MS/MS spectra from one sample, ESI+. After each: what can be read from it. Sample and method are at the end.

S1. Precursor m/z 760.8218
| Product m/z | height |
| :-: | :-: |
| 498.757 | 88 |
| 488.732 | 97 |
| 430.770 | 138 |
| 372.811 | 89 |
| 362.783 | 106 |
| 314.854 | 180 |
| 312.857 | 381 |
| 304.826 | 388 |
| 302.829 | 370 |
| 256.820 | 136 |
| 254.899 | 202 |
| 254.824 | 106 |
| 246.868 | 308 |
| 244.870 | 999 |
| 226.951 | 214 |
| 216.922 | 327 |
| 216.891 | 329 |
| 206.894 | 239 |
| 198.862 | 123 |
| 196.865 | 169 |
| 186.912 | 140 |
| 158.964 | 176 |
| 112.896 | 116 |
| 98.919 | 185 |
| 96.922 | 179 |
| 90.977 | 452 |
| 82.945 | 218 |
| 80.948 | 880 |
Likely salt cluster ion: C10H10O20ClNa12+. This scan alone may not settle the call. Confidence 0.73. Eluted at 0.9 min.

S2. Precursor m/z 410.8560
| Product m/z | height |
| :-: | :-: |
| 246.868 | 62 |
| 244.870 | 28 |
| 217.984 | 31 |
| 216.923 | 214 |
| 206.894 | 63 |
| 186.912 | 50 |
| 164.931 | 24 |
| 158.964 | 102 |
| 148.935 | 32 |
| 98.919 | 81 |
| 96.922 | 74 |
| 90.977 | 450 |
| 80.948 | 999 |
Likely inorganic or metal-containing ion. Confidence 0.80. Eluted at 0.9 min.

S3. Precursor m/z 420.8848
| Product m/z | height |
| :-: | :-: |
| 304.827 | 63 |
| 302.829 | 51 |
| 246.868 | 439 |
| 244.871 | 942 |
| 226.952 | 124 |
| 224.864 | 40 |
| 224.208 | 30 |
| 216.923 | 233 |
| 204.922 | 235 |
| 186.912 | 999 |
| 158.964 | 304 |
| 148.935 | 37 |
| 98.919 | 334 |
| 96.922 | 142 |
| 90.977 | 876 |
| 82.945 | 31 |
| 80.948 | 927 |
Likely inorganic or metal-containing ion. Confidence 0.80. Eluted at 0.9 min.

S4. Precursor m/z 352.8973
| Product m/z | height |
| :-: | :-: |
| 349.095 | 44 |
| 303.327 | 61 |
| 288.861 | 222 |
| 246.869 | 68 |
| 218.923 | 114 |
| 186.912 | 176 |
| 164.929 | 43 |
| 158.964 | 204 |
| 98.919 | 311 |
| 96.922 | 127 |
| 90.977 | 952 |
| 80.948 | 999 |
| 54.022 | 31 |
Likely inorganic or metal-containing ion. Confidence 0.80. Eluted at 0.9 min.

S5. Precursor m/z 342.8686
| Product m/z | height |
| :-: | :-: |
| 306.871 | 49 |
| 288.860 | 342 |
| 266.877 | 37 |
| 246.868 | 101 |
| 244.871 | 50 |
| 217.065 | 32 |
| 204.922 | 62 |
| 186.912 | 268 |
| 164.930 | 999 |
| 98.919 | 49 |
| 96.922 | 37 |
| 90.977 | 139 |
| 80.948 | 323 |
Likely inorganic or metal-containing ion. Confidence 0.80. Eluted at 0.9 min.

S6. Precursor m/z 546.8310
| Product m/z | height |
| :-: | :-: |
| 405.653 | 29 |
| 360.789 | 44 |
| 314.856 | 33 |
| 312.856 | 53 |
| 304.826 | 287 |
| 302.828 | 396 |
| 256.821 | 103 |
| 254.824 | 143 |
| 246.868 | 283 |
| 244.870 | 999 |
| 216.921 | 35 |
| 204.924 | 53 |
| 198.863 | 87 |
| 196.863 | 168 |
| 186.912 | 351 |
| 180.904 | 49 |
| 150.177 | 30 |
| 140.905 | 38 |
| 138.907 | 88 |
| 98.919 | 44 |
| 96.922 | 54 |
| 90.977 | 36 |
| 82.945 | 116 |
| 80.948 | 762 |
Likely inorganic or metal-containing ion. Confidence 0.80. Eluted at 0.9 min.

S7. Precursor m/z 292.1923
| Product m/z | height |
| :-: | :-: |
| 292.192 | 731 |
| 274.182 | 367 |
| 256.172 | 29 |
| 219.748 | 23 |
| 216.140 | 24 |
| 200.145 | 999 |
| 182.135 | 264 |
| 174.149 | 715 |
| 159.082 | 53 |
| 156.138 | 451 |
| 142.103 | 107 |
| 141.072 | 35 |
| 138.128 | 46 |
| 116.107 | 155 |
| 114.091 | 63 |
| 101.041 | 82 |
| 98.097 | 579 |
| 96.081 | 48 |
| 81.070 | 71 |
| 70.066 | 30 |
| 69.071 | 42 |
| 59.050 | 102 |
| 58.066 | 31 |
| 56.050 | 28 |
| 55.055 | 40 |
Precursor loses H2O to 274.182. Best ion formula, uncertain: C17H26NO3+. Confidence 0.59. Eluted at 1.0 min.

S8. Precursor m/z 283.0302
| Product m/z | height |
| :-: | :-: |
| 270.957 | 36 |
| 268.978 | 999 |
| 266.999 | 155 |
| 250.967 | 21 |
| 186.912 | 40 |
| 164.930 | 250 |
Likely inorganic or metal-containing ion. Confidence 0.80. Eluted at 1.0 min.

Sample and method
Mass spectrometer: Q Exactive HF
Preparation in this study: Cells extracted with 20% or 80% methanol; analysed by LC-MS/MS on a Q Exactive HF.
Run type: medium control
Medium: LB
Extract: 80% methanol
Title: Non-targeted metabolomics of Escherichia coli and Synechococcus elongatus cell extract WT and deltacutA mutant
